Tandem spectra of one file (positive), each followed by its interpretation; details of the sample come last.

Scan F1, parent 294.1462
strong (>30%): 120.081 [C8H10N+] 130.050 [C5H8NO3+]
medium (5-30%): 84.046 [C4H6NO+] 84.082 [C5H10N+] 102.055 [C4H8NO2+] 103.056 [C8H7+] 114.068 129.103 [C6H13N2O+] 130.088 [C6H12NO2+] 136.076 [C8H10NO+] 147.044 [C9H7O2+] 147.077 [C5H11N2O3+] 147.115 [C6H15N2O2+] 206.119 [C12H16NO2+]
Interpretation: Likely Phe-Gln, NC(=O)CCC(NC(=O)C(N)Cc1ccccc1)C(=O)O or a close isomer (C14H19N3O4, [M+H]+). Likely class: Carboxylic acids and derivatives. It comes off at 40 s.
Chance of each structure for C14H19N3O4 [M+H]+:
Phe-Gln, NC(=O)CCC(NC(=O)C(N)Cc1ccccc1)C(=O)O 0.81
something else 0.19

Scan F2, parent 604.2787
strong (>30%): 86.098 [C5H12N+] 120.081 [C8H10N+] 136.076 [C8H10NO+] 165.103 [C9H13N2O+] 199.182 [C11H23N2O+] 215.140 [C10H19N2O3+] 263.141 276.135 [C14H18N3O3+]
medium (5-30%): 187.146 [C9H19N2O2+] 217.137 229.120 [C10H17N2O4+] 229.155 [C11H21N2O3+] 243.137 329.152
Interpretation: C32H38N5O7+; most likely C32H37N5O7 as [M+H]+. No structure assigned. A better scan would help confirm this. It comes off at 226 s.
Chance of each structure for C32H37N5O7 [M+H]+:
NC(=O)CCC(NC(=O)C(N)Cc1ccccc1)C(=O)NC(Cc1ccc(O)cc1)C(=O)NC(Cc1ccccc1)C(=O)O (in silico) 0.18
something else 0.82

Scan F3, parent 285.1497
strong (>30%): 107.049 [C7H7O+] 153.019 163.039 [C9H7O3+]
medium (5-30%): 105.071 [C8H9+] 119.086 [C9H11+] 123.042 123.082 [C8H11O+] 133.065 [C9H9O+] 135.045 [C8H7O2+] 145.028 [C9H5O2+] 147.081 [C10H11O+] 147.118 [C11H15+] 159.081 [C11H11O+] 179.037
Interpretation: Ion formula probably C18H21O3+. It comes off at 248 s.

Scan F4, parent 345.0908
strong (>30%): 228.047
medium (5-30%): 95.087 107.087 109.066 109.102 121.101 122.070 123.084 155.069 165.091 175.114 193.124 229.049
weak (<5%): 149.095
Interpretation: Small ions: 107.087 C8H11+, 95.087 C7H11+. Candidate ion formulas, none certain: C17H17N2O4S+, score 0.39. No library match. It comes off at 303 s.

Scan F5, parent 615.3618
strong (>30%): 162.055 [C9H8NO2+] 190.050 [C10H8NO3+] 208.061 [C10H10NO4+] 355.263
medium (5-30%): 163.059 209.065 230.043 356.266 413.265 [C21H37N2O6+]
weak (<5%): 123.041 145.100 191.052 245.154 337.252
Interpretation: Ion formula probably C34H51N2O8+. Likely class: Steroids and steroid derivatives. It comes off at 357 s.

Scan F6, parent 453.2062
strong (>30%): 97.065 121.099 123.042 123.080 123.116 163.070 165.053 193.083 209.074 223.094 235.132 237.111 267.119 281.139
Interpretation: No confident formula. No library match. It comes off at 504 s.

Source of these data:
Source: Mus musculus
MS platform: maXis
Preparation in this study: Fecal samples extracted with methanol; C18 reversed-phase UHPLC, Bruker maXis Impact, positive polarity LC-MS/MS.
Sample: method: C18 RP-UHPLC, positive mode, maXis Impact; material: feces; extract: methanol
Data set: SEED Mouse Fecal
Accession: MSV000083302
